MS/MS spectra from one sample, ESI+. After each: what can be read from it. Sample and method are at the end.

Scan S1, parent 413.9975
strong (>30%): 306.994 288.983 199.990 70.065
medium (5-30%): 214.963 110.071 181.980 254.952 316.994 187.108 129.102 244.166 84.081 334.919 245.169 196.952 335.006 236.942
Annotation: Small ions: 129.102 C6H13N2O+, 110.071 C5H8N3+, 84.081 C5H10N+, 70.065 C4H8N+. Often a marker: 110.071 (histidine immonium), 70.065 (proline immonium); isomers are possible. No confident formula. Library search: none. tR 0.3 min.

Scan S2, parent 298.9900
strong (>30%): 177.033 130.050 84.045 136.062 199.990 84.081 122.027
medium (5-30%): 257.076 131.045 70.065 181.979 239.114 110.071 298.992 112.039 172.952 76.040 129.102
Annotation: Small ions: 84.081 C5H10N+, 84.045 C4H6NO+, 76.040 C2H6NO2+, 70.065 C4H8N+. Often a marker: 84.081 (lysine or pipecolate immonium), 84.045 (glutamate or glutamine fragment), 70.065 (proline immonium); isomers are possible. No confident formula. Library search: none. tR 0.3 min.

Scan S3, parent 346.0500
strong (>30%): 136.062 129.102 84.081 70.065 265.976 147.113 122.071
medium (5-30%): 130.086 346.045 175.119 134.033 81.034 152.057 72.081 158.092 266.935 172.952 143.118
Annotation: Small ions: 143.118 C7H15N2O+, 136.062 C5H6N5+, 130.086 C6H12NO2+, 129.102 C6H13N2O+, 122.071 C6H8N3+, 84.081 C5H10N+, 81.034 C5H5O+, 72.081 C4H10N+, 70.065 C4H8N+. Often a marker: 136.062 (protonated adenine), 84.081 (lysine or pipecolate immonium), 70.065 (proline immonium); isomers are possible. No confident formula. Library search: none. tR 0.3 min.

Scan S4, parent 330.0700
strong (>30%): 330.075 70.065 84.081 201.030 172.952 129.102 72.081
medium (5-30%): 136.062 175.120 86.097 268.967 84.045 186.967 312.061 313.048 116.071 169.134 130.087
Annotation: Small ions: 136.062 C5H6N5+, 129.102 C6H13N2O+, 116.071 C5H10NO2+, 86.097 C5H12N+, 84.081 C5H10N+, 84.045 C4H6NO+, 72.081 C4H10N+, 70.065 C4H8N+. Often a marker: 136.062 (protonated adenine), 86.097 (leucine or isoleucine immonium), 84.081 (lysine or pipecolate immonium); isomers are possible. No confident formula. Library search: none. tR 0.3 min.

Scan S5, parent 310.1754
strong (>30%): 213.123 [C10H17N2O3+] 70.065 [C4H8N+] 310.176 [C15H24N3O4+ precursor]
medium (5-30%): 136.076 [C8H10NO+] 84.081 [C5H10N+] 126.055 [C6H8NO2+] 76.022 213.001 98.060 [C5H8NO+] 116.071 [C5H10NO2+] 78.018 84.044 [C4H6NO+] 86.097 [C5H12N+] 164.017 195.113 [C10H15N2O2+] 72.081 [C4H10N+] 129.102 [C6H13N2O+] 181.043
Annotation: Likely Pro-Pro-Pro, O=C(O)C1CCCN1C(=O)C1CCCN1C(=O)C1CCCN1 or a close isomer (C15H23N3O4, [M+H]+). tR 0.3 min.
Candidates for C15H23N3O4 [M+H]+, with the chance of each: Pro-Pro-Pro, O=C(O)C1CCCN1C(=O)C1CCCN1C(=O)C1CCCN1 72%; not listed 28%

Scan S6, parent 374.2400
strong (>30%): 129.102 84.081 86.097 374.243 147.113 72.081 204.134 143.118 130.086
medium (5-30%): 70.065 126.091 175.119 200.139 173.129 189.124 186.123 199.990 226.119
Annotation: Candidate ion formulas, none certain: C16H32N5O5+ (94% of fragment height). If right, neutral C16H31N5O5, [M+H]+. Under C16H32N5O5+: fragment formulas: 226.119 C10H16N3O3+, 204.134 C8H18N3O3+, 200.139 C9H18N3O2+, 189.124 C8H17N2O3+, 186.123 C8H16N3O2+, 175.119 C6H15N4O2+, 173.129 C8H17N2O2+, 147.113 C6H15N2O2+, 143.118 C7H15N2O+, 130.086 C6H12NO2+, 129.102 C6H13N2O+, 126.091 C7H12NO+, 86.097 C5H12N+, 84.081 C5H10N+, 72.081 C4H10N+, 70.065 C4H8N+. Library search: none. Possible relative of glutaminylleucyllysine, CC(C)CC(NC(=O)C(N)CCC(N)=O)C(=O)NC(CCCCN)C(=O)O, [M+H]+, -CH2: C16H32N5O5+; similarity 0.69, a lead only. tR 0.3 min.

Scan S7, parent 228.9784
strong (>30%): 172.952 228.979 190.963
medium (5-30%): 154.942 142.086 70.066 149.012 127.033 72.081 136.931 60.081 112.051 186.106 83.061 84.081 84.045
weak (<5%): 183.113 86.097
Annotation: Reads as inorganic or metal-containing ion. This scan alone may not settle the call. tR 0.3 min.

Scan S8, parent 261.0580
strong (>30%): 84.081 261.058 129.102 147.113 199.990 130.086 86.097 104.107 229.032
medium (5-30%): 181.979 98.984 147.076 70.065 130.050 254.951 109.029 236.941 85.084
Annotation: Precursor loses CH4O to 229.032. Small ions: 130.050 C5H8NO3+, 109.029 C6H5O2+, 70.065 C4H8N+. Often a marker: 70.065 (proline immonium); isomers are possible. No confident formula. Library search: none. tR 0.3 min.

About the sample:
Species: Mus musculus
Mass spectrometer: Q Exactive
Preparation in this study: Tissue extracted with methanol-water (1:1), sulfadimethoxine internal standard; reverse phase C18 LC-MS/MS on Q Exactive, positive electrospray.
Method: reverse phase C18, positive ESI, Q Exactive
Extract: methanol-water (1:1)
Data set: ABX 3D Mouse Plates 1-16
Tags: 3DMouse
